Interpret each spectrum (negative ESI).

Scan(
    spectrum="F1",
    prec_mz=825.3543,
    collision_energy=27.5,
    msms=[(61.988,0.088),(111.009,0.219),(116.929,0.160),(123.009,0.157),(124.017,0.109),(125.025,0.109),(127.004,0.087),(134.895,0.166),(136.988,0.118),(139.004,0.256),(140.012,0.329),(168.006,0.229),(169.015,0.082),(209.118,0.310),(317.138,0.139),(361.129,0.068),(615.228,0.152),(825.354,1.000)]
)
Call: Fragments with one fitting formula: 127.004 C5H3O4-, 125.025 C6H5O3-, 111.009 C5H3O3-.

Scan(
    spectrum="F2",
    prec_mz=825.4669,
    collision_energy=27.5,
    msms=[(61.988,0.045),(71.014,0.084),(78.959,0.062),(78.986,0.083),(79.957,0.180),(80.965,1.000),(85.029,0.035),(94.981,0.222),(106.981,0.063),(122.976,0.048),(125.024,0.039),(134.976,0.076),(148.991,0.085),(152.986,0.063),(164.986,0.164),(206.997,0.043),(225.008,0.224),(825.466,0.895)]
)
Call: Ion formula probably C40H73O15S-. Estimated probability 0.56.

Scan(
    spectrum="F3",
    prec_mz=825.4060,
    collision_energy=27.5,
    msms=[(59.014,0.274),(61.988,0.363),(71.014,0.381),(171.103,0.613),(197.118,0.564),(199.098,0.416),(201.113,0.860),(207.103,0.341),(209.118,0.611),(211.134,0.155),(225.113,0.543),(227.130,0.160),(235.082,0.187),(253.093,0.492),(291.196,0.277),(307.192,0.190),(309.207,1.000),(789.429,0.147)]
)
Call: Neutral losses: HCl to 789.429. Fragments with one fitting formula: 171.103 C9H15O3-, 71.014 C3H3O2-, 59.014 C2H3O2-.

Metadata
Study organism: Toxicodendron succedaneum
Acquired on: Q Exactive
Study: Reference metabolome of Toxicodendron succedaneum, several tissues, redundant spectra removed
